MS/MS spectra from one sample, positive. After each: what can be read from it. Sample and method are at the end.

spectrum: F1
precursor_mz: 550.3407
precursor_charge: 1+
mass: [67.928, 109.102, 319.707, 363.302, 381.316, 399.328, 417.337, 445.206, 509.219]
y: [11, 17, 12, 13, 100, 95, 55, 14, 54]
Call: Ion formula C27H52NO8S+; adduct and structure open. Elutes at 834 s. CE 30.

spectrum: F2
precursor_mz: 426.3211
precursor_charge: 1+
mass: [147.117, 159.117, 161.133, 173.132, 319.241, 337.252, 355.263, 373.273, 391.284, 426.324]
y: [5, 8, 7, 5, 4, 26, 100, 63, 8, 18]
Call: Likely Muricholic acid, CC(CCC(=O)O)C1CCC2C3C(O)C(O)C4CC(O)CCC4(C)C3CCC12C (C24H40O5, [M+NH4]+). Class: Steroids and steroid derivatives. Elutes at 834 s. CE 30.
Ranked candidates for C24H40O5 [M+NH4]+: Muricholic acid, CC(CCC(=O)O)C1CCC2C3C(O)C(O)C4CC(O)CCC4(C)C3CCC12C (72%); CC(CCC(=O)O)C1CCC2C3C(O)CC4CC(O)CCC4(C)C3C(O)CC12C (5%); none of these (23%)
Assigned peaks: 147.117 C11H15+; 159.117 C12H15+; 161.133 C12H17+; 173.132 C13H17+; 337.252 C24H33O+ (loss of H11NO4); 355.263 C24H35O2+ (loss of H9NO3); 373.273 C24H37O3+ (loss of 2 H2O + NH3); 391.284 C24H39O4+ (loss of H2O + NH3); 426.324 precursor

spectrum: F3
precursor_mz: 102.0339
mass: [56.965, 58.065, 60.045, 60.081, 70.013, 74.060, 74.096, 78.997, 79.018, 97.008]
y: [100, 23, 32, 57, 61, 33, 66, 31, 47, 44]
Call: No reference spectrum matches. No formula scored well. The spectrum may be mixed. Elutes at 834 s. CE 30.

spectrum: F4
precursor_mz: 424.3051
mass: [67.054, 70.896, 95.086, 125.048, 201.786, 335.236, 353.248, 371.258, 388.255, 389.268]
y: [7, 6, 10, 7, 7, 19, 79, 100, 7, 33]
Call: Likely 3-Dehydrocholic acid, CC(CCC(=O)O)C1CCC2C3C(O)CC4CC(=O)CCC4(C)C3CC(O)C12C or a close isomer (C24H38O5, [M+NH4]+). Class: Steroids and steroid derivatives. Elutes at 838 s. CE 30.
Ranked candidates for C24H38O5 [M+NH4]+: 3-Dehydrocholic acid, CC(CCC(=O)O)C1CCC2C3C(O)CC4CC(=O)CCC4(C)C3CC(O)C12C (47%); none of these (53%)
Assigned peaks: 67.054 C5H7+; 95.086 C7H11+; 335.236 C24H31O+ (loss of H11NO4); 353.248 C24H33O2+ (loss of H9NO3); 371.258 C24H35O3+ (loss of 2 H2O + NH3); 389.268 C24H37O4+ (loss of H2O + NH3)

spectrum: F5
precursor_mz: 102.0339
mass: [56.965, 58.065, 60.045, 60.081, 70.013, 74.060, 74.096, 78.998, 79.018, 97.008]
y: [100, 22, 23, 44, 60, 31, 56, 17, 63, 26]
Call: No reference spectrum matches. No formula scored well. The spectrum may be mixed. Elutes at 839 s. CE 30.

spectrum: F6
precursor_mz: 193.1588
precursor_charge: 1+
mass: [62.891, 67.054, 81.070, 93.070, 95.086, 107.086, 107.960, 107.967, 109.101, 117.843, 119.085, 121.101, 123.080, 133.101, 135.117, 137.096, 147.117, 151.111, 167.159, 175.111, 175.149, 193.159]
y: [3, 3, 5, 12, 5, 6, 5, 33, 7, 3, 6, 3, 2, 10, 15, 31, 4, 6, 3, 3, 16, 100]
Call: Ion formula C13H21O+; adduct and structure open. Elutes at 839 s. CE 30.
Ranked candidates for C13H20O [M+H]+: Ionone, CC(=O)C=CC1C(C)=CCCC1(C)C (30%); pseudoionone, CC(=O)C=CC=C(C)CCC=C(C)C (6%); Cycloionone, CC1=CC=C2C(C)(C)CCCC2(C)O1 (3%); none of these (61%)
Assigned peaks: 67.054 C5H7+; 81.070 C6H9+; 93.070 C7H9+; 95.086 C7H11+ (loss of C6H10O); 107.086 C8H11+ (loss of C5H10O); 109.101 C8H13+ (loss of C5H8O); 119.085 C9H11+ (loss of C4H10O); 121.101 C9H13+ (loss of C4H8O); 123.080 C8H11O+ (loss of C5H10); 133.101 C10H13+ (loss of C3H8O); 135.117 C10H15+ (loss of C3H6O); 137.096 C9H13O+ (loss of C4H8); 147.117 C11H15+ (loss of C2H6O); 151.111 C10H15O+ (loss of C3H6); 175.149 C13H19+ (loss of H2O); 193.159 precursor

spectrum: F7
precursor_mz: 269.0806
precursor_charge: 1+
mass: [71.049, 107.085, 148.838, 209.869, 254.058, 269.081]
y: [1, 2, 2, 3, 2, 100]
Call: Ion formula C16H13O4+; adduct and structure open. Elutes at 839 s. CE 30.

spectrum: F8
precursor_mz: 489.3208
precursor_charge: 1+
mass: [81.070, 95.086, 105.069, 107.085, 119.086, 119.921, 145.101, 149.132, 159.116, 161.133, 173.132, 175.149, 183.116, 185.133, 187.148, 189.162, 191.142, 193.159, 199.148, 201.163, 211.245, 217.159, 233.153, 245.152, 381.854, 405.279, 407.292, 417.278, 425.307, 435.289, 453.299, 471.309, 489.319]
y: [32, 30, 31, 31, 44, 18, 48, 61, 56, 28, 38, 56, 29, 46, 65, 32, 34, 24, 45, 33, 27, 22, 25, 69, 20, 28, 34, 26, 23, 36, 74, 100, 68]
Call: Ion formula C29H45O6+; adduct and structure open. Elutes at 840 s. CE 30.
Assigned peaks: 81.070 C6H9+; 95.086 C7H11+; 105.069 C8H9+; 107.085 C8H11+; 119.086 C9H11+; 145.101 C11H13+; 149.132 C11H17+; 159.116 C12H15+; 161.133 C12H17+; 173.132 C13H17+; 175.149 C13H19+; 183.116 C14H15+; 185.133 C14H17+; 187.148 C14H19+; 193.159 C13H21O+; 199.148 C15H19+; 201.163 C15H21+; 217.159 C15H21O+; 233.153 C15H21O2+; 405.279 C28H37O2+ (loss of CH8O4); 425.307 C28H41O3+ (loss of CH2O2 + H2O); 435.289 C29H39O3+ (loss of 3 H2O); 489.319 precursor

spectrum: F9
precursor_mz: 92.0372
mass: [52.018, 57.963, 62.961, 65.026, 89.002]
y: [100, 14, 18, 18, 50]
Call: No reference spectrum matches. No formula scored well. Losses from the precursor: HCN to 65.026. Low-mass fragments fit 52.018 C3H2N+. Elutes at 841 s. CE 30.

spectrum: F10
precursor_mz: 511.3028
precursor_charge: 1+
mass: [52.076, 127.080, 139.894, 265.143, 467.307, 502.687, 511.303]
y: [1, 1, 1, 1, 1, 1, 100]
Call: Tentative composition C29H44NaO6+. A better scan would help confirm this. Elutes at 842 s. CE 30.

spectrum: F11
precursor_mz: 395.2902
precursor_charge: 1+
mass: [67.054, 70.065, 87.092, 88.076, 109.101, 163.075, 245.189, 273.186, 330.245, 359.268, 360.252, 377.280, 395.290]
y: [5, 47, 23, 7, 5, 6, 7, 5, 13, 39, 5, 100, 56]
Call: Likely formula C22H38N2O4 ([M+H]+, ion C22H39N2O4+). Elutes at 843 s. CE 30.
Assigned peaks: 67.054 C5H7+; 70.065 C4H8N+; 87.092 C4H11N2+; 88.076 C4H10NO+; 109.101 C8H13+; 163.075 C10H11O2+; 245.189 C17H25O+; 360.252 C22H34NO3+ (loss of H2O + NH3); 377.280 C22H37N2O3+ (loss of H2O); 395.290 precursor

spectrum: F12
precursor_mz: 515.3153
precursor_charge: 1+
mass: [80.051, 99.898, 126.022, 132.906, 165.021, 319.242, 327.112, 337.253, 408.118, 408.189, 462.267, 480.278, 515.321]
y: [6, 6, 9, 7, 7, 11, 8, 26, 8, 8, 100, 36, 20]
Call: Tentative composition C26H47N2O6S+. Elutes at 845 s. CE 30.
Assigned peaks: 126.022 C2H8NO3S+; 165.021 C5H9O4S+; 462.267 C26H40NO4S+ (loss of 2 H2O + NH3); 480.278 C26H42NO5S+ (loss of H2O + NH3); 515.321 precursor

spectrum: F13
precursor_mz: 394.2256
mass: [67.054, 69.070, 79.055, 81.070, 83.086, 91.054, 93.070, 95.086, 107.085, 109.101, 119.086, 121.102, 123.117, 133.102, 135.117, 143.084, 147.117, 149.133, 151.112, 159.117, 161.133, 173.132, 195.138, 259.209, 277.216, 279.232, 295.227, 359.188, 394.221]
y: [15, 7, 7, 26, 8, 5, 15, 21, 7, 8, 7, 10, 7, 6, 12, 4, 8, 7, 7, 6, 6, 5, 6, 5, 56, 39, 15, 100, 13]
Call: Likely formula C18H32O6S ([M+NH4]+, ion C18H36NO6S+). Elutes at 846 s. CE 30.
Assigned peaks: 67.054 C5H7+; 69.070 C5H9+; 79.055 C6H7+; 81.070 C6H9+; 83.086 C6H11+; 91.054 C7H7+; 93.070 C7H9+; 95.086 C7H11+; 107.085 C8H11+; 109.101 C8H13+; 119.086 C9H11+; 121.102 C9H13+; 123.117 C9H15+; 133.102 C10H13+; 135.117 C10H15+; 147.117 C11H15+; 149.133 C11H17+; 151.112 C10H15O+; 159.117 C12H15+; 161.133 C12H17+; 173.132 C13H17+; 195.138 C12H19O2+; 259.209 C15H31OS+; 295.227 C18H31O3+ (loss of H5NO3S); 359.188 C18H31O5S+ (loss of H2O + NH3)

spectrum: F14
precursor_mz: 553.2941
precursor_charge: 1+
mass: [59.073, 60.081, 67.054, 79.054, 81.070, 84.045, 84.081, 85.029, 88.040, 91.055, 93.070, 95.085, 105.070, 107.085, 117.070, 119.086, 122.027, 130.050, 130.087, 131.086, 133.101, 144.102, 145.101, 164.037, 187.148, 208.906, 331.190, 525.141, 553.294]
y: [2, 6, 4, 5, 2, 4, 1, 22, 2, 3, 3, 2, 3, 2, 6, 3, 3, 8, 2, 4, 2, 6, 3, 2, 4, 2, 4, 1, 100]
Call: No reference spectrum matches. Formula candidates: C28H45N2O7S+ (score 0.66, explains 96%). If C28H45N2O7S+: fragments: 331.190 C20H27O4+, 187.148 C14H19+, 164.037 C5H10NO3S+, 145.101 C11H13+, 144.102 C7H14NO2+, 133.101 C10H13+, 131.086 C10H11+, 130.087 C6H12NO2+, 130.050 C5H8NO3+, 122.027 C3H8NO2S+, 119.086 C9H11+, 117.070 C9H9+, 107.085 C8H11+, 105.070 C8H9+, 95.085 C7H11+, 93.070 C7H9+, 91.055 C7H7+, 88.040 C3H6NO2+, 85.029 C4H5O2+, 84.081 C5H10N+, 84.045 C4H6NO+, 81.070 C6H9+, 79.054 C6H7+, 67.054 C5H7+, 60.081 C3H10N+. Elutes at 848 s. CE 30.

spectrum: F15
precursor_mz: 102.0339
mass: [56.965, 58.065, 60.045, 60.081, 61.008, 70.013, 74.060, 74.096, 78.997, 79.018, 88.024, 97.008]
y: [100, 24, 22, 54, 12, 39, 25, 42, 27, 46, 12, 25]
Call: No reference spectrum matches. No formula scored well. The spectrum may be mixed. Elutes at 848 s. CE 30.

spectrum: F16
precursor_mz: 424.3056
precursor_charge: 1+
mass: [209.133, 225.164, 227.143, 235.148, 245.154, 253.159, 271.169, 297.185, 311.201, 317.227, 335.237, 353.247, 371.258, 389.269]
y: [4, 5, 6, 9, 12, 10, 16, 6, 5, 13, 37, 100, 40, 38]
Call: Tentatively 7-Ketodeoxycholic acid, CC(CCC(=O)O)C1CCC2C3C(=O)CC4CC(O)CCC4(C)C3CC(O)C12C (C24H38O5, [M+NH4]+). Elutes at 851 s. CE 30.
Ranked candidates for C24H38O5 [M+NH4]+: 7-Ketodeoxycholic acid, CC(CCC(=O)O)C1CCC2C3C(=O)CC4CC(O)CCC4(C)C3CC(O)C12C (66%); none of these (34%)
Assigned peaks: 209.133 C16H17+; 225.164 C17H21+; 227.143 C16H19O+; 311.201 C21H27O2+; 335.237 C24H31O+ (loss of H11NO4); 353.247 C24H33O2+ (loss of H9NO3); 371.258 C24H35O3+ (loss of 2 H2O + NH3); 389.269 C24H37O4+ (loss of H2O + NH3)

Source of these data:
Instrument: Thermo Q Exactive Orbitrap
Run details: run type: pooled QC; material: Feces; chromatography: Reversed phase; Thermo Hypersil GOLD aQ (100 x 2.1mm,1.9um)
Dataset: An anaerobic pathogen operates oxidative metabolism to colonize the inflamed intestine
